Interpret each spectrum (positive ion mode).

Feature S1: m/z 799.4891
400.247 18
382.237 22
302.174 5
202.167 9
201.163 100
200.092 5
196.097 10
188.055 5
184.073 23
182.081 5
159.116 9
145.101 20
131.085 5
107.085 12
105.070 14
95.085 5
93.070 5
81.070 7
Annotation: Best ion formula, uncertain: C48H67N2O8+. Retention 439 s.
Fragment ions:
  81.070 = C6H9+
  93.070 = C7H9+
  95.085 = C7H11+
  105.070 = C8H9+
  107.085 = C8H11+
  131.085 = C10H11+
  145.101 = C11H13+
  159.116 = C12H15+
  182.081 = C9H12NO3+
  184.073 = C9H12O4+•
  188.055 = C7H10NO5+
  196.097 = C10H14NO3+
  200.092 = C9H14NO4+
  201.163 = C15H21+
  302.174 = C18H24NO3+
  382.237 = C24H32NO3+
  400.247 = C24H34NO4+
Structure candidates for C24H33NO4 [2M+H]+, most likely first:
  CC=CC=CC1C=CC2CC(C)CCC2C1(C)C(=O)c1c(O)[nH]c(C(C)O)c1O, p=0.30
  CC=CC=CC1C=CC2CC(C)CCC2C1(C)C(O)=C1C(=O)C(CO)N(C)C1=O, p=0.18
  none of these, p=0.52

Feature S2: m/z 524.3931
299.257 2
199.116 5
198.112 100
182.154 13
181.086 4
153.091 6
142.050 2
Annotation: Best ion formula, uncertain: C30H54NO6+. This scan alone may not settle the call. Retention 435 s.
Fragment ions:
  153.091 = C9H13O2+
  182.154 = C11H20NO+
  198.112 = C10H16NO3+

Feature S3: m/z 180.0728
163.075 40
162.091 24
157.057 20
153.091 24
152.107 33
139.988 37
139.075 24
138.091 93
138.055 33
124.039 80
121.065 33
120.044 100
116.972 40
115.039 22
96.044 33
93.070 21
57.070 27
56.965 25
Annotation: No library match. No confident formula. Small ions: 96.044 C5H6NO+, 57.070 C4H9+. Retention 432 s.

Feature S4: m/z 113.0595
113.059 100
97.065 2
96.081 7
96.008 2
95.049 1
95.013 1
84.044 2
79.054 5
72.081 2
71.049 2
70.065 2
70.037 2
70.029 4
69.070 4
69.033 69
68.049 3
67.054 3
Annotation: [M+H-H2O]+ of C6H10O3; best candidate, uncertain: (Hydroxyethyl)methacrylate, C=C(C)C(=O)OCCO. Retention 435 s.
Fragment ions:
  69.033 = C4H5O+
  69.070 = C5H9+
  113.059 = C6H9O2+ precursor
Structure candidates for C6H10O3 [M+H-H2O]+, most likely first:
  (Hydroxyethyl)methacrylate, C=C(C)C(=O)OCCO, p=0.67
  none of these, p=0.33

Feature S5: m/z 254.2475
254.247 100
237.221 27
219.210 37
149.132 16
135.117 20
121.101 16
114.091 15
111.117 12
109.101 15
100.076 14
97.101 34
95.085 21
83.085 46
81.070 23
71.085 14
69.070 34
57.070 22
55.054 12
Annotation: C16H32NO+; most likely C16H31NO as [M+H]+. No structure assigned. Class: Fatty Acyls. Retention 434 s.
Fragment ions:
  55.054 = C4H7+
  57.070 = C4H9+
  69.070 = C5H9+
  71.085 = C5H11+
  81.070 = C6H9+
  83.085 = C6H11+
  95.085 = C7H11+
  97.101 = C7H13+
  100.076 = C5H10NO+
  109.101 = C8H13+
  111.117 = C8H15+
  114.091 = C6H12NO+
  121.101 = C9H13+
  135.117 = C10H15+
  219.210 = C16H27+
  237.221 = C16H29O+
  254.247 = C16H32NO+ precursor

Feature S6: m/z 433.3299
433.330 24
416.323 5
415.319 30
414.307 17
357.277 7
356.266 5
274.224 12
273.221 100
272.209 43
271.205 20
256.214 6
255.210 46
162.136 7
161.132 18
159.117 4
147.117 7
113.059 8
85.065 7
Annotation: Tentatively Barbourgenin, CC1C2C(CC3C4CCC5CC(O)CCC5(C)C4CCC32C)OC12CCC(CO)CO2 or a related isomer (C27H44O4, [M+H]+). Retention 433 s.
Fragment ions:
  85.065 = C5H9O+
  113.059 = C6H9O2+
  147.117 = C11H15+
  159.117 = C12H15+
  161.132 = C12H17+
  255.210 = C19H27+
  271.205 = C19H27O+
  273.221 = C19H29O+
  415.319 = C27H43O3+
  433.330 = C27H45O4+ precursor

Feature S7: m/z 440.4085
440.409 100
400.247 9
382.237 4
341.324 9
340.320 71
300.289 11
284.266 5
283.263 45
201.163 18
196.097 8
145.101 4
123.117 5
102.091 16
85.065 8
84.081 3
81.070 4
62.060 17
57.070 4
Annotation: Best ion formula, uncertain: C27H54NO3+. Retention 439 s.
Fragment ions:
  57.070 = C4H9+
  62.060 = C2H8NO+
  81.070 = C6H9+
  84.081 = C5H10N+
  85.065 = C5H9O+
  102.091 = C5H12NO+
  123.117 = C9H15+
  145.101 = C11H13+
  201.163 = C15H21+
  283.263 = C18H35O2+
  300.289 = C18H38NO2+
  340.320 = C21H42NO2+
  440.409 = C27H54NO3+ precursor
Structure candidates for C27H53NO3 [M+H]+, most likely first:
  CCCCCCCCCCCCCCCC(=O)OCCN1C(C)(C)CC(O)CC1(C)C (in silico), p=0.14
  none of these, p=0.86

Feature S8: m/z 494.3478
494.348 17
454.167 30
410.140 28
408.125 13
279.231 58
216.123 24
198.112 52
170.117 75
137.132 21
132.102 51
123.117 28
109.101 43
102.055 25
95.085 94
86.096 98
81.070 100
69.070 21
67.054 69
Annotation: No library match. Formula candidates: C28H48NO6+ (score 0.28, explains 88%). Small ions: 170.117 C9H16NO2+, 137.132 C10H17+, 132.102 C6H14NO2+, 123.117 C9H15+, 109.101 C8H13+, 102.055 C4H8NO2+, 95.085 C7H11+, 86.096 C5H12N+, 81.070 C6H9+, 69.070 C5H9+, 67.054 C5H7+. Possible markers: 86.096 (leucine or isoleucine immonium). Retention 435 s.

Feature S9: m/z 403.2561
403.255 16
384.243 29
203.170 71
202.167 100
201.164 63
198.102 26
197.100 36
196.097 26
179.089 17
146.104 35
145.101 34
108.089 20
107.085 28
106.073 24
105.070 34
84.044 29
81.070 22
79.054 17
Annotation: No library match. No confident formula. Small ions: 145.101 C11H13+, 107.085 C8H11+, 105.070 C8H9+, 84.044 C4H6NO+, 81.070 C6H9+, 79.054 C6H7+. Possible markers: 84.044 (glutamate or glutamine fragment). Retention 437 s.

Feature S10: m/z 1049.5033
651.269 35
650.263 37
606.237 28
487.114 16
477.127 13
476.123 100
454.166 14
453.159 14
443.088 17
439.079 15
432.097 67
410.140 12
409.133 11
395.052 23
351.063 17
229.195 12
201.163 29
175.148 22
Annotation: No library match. No confident formula. Retention 440 s.

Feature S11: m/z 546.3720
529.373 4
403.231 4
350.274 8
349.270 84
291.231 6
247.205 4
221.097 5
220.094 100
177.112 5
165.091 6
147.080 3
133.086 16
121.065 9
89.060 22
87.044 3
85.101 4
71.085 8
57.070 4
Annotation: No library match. No confident formula. Small ions: 165.091 C10H13O2+, 133.086 C6H13O3+, 121.065 C8H9O+, 89.060 C4H9O2+, 71.085 C5H11+. Possible markers: 133.086 (polyethylene glycol unit), 89.060 (polyethylene glycol unit). Retention 433 s.

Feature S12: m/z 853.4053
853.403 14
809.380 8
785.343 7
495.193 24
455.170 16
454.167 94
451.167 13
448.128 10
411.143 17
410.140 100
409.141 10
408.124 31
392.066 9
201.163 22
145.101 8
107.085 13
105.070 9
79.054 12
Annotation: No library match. No confident formula. Small ions: 145.101 C11H13+, 107.085 C8H11+, 105.070 C8H9+, 79.054 C6H7+. Retention 437 s.

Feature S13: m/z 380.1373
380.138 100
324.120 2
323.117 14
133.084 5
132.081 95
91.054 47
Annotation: [M+H]+ of C24H17N3O2, probably Benzomalvin B, CN1C(=O)c2ccccc2-n2c(nc3ccccc3c2=O)C1=Cc1ccccc1. Class: Pyrimidodiazepines. Retention 432 s.
Fragment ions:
  91.054 = C7H7+ benzyl/tropylium
  132.081 = C9H10N+
  323.117 = C22H15N2O+
  380.138 = C24H18N3O2+ precursor
Structure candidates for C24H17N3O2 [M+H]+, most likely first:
  Benzomalvin B, CN1C(=O)c2ccccc2-n2c(nc3ccccc3c2=O)C1=Cc1ccccc1, p=0.73
  none of these, p=0.27

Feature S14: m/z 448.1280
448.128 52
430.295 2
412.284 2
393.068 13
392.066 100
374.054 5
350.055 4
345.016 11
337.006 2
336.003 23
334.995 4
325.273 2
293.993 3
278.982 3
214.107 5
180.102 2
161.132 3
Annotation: Reads as metal adduct ion. Retention 435 s.

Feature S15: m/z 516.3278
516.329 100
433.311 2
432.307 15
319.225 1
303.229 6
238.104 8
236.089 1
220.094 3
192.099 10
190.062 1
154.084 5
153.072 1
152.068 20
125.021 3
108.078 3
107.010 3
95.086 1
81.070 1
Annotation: Best ion formula, uncertain: C28H47NNaO6+. Retention 437 s.
Fragment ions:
  107.010 = C4H4NaO2+
  108.078 = C5H11NNa+
  125.021 = C4H6NaO3+
  152.068 = C6H11NNaO2+
  154.084 = C6H13NNaO2+
  192.099 = C9H15NNaO2+
  220.094 = C10H15NNaO3+
  238.104 = C10H17NNaO4+
  303.229 = C18H32NaO2+
  319.225 = C18H32NaO3+
  432.307 = C24H43NNaO4+
  516.329 = C28H47NNaO6+ precursor

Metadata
Sample origin: Alternaria
Mass spectrometer: Q Exactive
Extract: ethyl acetate
Material: fungal culture extract
Time: 3 weeks
Method: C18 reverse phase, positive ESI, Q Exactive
Study: Chemical and Genetic Fungal Diversity
Repository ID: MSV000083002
